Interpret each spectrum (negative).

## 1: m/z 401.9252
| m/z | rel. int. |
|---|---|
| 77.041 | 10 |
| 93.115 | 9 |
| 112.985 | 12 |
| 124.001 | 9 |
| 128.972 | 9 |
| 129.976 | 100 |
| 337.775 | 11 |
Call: Likely inorganic or metal-containing ion. It comes off at 850 s. Energy setting: 30.

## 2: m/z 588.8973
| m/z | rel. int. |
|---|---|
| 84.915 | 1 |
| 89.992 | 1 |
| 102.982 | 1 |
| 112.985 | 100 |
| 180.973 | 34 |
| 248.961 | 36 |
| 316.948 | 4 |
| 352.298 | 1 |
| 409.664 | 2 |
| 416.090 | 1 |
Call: Likely inorganic or metal-containing ion. It comes off at 850 s. Energy setting: 30.

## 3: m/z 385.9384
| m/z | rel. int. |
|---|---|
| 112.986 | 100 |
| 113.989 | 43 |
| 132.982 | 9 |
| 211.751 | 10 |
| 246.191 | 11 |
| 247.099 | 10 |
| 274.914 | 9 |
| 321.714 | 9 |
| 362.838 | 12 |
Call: Likely inorganic or metal-containing ion. It comes off at 851 s. Energy setting: 30.

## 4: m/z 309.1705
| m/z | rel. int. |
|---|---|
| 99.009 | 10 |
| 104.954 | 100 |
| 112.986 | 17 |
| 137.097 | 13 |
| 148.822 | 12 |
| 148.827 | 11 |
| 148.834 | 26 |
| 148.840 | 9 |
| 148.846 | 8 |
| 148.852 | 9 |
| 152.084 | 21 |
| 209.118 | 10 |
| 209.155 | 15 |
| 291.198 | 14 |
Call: Tentative composition C17H25O5-. This spectrum alone may not be enough to confirm it. Some main peaks are unassigned, so the spectrum may be mixed. The spectrum may be mixed. It comes off at 851 s. Energy setting: 30.

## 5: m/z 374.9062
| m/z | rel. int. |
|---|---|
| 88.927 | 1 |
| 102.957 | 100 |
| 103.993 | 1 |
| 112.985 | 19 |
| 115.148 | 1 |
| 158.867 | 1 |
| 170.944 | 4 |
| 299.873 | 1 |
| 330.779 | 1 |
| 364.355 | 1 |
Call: Probably not a sample metabolite as such: salt cluster ion, C5H5O10ClNa5-. It comes off at 851 s. Energy setting: 30.

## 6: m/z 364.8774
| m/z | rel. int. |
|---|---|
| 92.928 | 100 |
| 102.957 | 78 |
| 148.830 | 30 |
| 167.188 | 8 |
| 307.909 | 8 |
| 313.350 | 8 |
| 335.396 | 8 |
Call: Likely inorganic or metal-containing ion. It comes off at 853 s. Energy setting: 30.

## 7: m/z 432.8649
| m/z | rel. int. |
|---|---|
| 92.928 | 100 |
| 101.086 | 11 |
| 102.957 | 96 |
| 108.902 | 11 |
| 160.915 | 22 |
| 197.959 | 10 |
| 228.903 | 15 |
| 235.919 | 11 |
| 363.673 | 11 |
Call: Likely inorganic or metal-containing ion. It comes off at 854 s. Energy setting: 30.

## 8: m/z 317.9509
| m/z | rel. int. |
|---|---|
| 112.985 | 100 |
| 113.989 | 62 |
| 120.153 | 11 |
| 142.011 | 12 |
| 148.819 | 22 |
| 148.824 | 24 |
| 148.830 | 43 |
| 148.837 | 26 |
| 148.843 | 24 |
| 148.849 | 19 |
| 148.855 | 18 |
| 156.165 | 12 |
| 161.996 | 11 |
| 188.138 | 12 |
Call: Likely inorganic or metal-containing ion. It comes off at 855 s. Energy setting: 30.

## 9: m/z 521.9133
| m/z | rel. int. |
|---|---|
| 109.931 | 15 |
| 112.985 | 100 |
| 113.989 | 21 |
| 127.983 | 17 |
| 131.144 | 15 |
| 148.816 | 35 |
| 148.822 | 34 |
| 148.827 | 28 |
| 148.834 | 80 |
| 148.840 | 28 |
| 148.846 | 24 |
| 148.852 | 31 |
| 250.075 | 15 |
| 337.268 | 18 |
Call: Likely inorganic or metal-containing ion. It comes off at 856 s. Energy setting: 30.

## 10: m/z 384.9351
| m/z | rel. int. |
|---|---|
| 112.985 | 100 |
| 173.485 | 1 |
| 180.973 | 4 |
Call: Probably not a sample metabolite as such: salt cluster ion, C6O6F9Na2-. It comes off at 856 s. Energy setting: 30.

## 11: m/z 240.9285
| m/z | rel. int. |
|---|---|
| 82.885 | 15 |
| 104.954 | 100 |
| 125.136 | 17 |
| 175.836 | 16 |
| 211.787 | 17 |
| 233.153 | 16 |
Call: Likely inorganic or metal-containing ion. It comes off at 857 s. Energy setting: 30.

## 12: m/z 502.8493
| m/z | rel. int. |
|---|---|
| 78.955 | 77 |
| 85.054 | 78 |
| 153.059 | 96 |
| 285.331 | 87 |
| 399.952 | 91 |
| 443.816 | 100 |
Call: Likely inorganic or metal-containing ion. This scan alone may not settle the call. It comes off at 857 s. Energy setting: 30.

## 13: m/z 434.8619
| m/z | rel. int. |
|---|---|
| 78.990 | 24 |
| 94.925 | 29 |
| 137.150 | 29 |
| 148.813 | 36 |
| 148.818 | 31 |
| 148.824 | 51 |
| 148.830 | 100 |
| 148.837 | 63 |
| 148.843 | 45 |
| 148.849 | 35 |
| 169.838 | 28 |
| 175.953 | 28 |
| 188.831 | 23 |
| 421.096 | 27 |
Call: Likely inorganic or metal-containing ion. This scan alone may not settle the call. It comes off at 858 s. Energy setting: 30.

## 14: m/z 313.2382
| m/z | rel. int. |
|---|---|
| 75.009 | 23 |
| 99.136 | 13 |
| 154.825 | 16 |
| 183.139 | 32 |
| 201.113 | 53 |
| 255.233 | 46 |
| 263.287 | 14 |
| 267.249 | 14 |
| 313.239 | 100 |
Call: Ion C18H33O4-, likely [M-H]- of C18H34O4; structure open. Likely class: Fatty Acyls. It comes off at 858 s. Energy setting: 30.
Peak formulas, by exact mass: 75.009 C2H3O3- | 183.139 C11H19O2- | 201.113 C10H17O4- | 255.233 C16H31O2- | 313.239 C18H33O4- (precursor)

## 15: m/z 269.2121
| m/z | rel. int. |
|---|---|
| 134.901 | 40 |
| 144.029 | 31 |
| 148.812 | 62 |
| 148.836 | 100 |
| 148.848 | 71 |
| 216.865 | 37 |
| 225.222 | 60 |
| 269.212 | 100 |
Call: Likely inorganic or metal-containing ion. It comes off at 859 s. Energy setting: 30.

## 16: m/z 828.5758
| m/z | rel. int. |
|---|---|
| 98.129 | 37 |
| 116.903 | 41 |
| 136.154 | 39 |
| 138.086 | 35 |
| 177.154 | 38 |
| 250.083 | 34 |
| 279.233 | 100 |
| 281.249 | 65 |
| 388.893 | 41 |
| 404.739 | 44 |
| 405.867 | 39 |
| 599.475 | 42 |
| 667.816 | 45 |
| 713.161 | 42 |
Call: Likely the lipid PC 36:3 (C44H82NO8P, [M+HCOO]-). Some main peaks are unassigned, so the spectrum may be mixed. It comes off at 865 s. Energy setting: 30.

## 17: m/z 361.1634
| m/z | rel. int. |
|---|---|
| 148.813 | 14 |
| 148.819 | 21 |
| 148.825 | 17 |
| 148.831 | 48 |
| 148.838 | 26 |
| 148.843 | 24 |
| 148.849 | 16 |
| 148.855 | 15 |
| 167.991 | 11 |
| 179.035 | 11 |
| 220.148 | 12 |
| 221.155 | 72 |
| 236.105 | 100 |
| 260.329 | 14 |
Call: Ion formula C18H26NaO6-; adduct and structure open. This ion alone may not settle the call. Some main peaks are unassigned, so the spectrum may be mixed. It comes off at 868 s. Energy setting: 30.

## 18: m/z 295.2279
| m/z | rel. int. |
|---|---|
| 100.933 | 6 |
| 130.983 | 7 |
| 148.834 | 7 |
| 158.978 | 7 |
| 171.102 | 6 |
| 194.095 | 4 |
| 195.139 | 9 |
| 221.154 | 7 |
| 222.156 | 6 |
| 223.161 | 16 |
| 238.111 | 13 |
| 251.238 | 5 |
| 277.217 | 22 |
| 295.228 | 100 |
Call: Ion formula C18H31O3-; adduct and structure open. It comes off at 870 s. Energy setting: 30.

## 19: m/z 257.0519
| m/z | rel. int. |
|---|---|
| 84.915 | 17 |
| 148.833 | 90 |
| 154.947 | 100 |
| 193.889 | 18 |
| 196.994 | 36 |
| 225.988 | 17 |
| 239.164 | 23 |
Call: Likely inorganic or metal-containing ion. It comes off at 872 s. Energy setting: 30.

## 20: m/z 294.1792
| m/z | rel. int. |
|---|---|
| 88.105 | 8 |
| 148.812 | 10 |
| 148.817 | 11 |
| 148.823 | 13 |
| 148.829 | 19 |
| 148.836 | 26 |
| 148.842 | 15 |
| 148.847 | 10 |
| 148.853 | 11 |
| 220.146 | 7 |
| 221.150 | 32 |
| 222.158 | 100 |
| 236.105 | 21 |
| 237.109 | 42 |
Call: Ion formula C17H25O4-; adduct and structure open. What was isolated is the M+1 isotope of that ion. It comes off at 886 s. Energy setting: 30.

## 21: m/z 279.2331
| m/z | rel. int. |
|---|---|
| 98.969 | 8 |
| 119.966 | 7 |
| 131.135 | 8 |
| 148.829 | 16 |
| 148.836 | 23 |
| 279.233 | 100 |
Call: Tentative composition C18H31O2-. It comes off at 900 s. Energy setting: 30.

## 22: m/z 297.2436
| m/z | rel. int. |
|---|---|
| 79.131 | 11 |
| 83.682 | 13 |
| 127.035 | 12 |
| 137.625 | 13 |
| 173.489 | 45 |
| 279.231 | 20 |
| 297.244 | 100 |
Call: Ion formula C18H33O3-; adduct and structure open. This scan alone may not settle the call. It comes off at 901 s. Energy setting: 30.

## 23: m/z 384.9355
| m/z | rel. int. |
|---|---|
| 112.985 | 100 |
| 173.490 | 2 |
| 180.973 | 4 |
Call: Probably not a sample metabolite as such: salt cluster ion, C6O6F9Na2-. It comes off at 902 s. Energy setting: 30.

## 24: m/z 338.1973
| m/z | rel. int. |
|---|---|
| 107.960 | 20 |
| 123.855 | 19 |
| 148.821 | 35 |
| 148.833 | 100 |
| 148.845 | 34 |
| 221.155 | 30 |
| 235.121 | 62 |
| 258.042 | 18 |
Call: Tentative composition C18H28NO5-. This scan alone may not settle the call. Some main peaks are unassigned, so the spectrum may be mixed. It comes off at 911 s. Energy setting: 30.

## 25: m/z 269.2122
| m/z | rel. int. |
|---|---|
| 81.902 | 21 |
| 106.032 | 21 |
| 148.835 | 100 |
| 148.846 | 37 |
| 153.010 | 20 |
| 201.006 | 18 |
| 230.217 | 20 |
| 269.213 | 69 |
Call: Likely inorganic or metal-containing ion. It comes off at 916 s. Energy setting: 30.

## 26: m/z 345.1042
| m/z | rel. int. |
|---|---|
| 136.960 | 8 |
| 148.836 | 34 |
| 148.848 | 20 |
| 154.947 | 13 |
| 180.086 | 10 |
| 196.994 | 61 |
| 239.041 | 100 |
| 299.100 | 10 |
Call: Tentative composition C11H21O12-. This ion alone may not settle the call. It comes off at 919 s. Energy setting: 30.

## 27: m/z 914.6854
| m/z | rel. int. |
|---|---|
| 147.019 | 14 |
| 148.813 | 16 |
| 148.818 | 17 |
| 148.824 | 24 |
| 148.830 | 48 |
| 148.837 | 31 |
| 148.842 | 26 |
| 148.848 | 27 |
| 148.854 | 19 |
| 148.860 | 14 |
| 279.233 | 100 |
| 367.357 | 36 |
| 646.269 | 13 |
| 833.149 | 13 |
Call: Ion formula C51H97NO10P-; adduct and structure open. Some main peaks are unassigned, so the spectrum may be mixed. It comes off at 922 s. Energy setting: 30.

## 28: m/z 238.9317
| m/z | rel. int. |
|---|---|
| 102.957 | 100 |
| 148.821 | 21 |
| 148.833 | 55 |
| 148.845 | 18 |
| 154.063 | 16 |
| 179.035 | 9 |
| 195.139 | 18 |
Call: Likely inorganic or metal-containing ion. It comes off at 928 s. Energy setting: 30.

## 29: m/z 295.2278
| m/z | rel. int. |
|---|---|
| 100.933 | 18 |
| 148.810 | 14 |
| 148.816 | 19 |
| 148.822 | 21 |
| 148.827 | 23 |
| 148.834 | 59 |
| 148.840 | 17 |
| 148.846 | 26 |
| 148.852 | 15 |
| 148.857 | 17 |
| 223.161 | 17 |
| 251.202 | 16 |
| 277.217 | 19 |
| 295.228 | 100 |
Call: Ion formula C18H31O3-; adduct and structure open. This scan alone may not settle the call. Some main peaks are unassigned, so the spectrum may be mixed. It comes off at 930 s. Energy setting: 30.

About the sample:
Sample origin: Helicoverpa armigera
Acquired on: Thermo Fusion Tribrid Orbitrap
Treatment: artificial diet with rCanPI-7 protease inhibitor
Material: whole larvae
Time: mid response (12-24 h)
Method: negative mode
Medium: artificial diet
This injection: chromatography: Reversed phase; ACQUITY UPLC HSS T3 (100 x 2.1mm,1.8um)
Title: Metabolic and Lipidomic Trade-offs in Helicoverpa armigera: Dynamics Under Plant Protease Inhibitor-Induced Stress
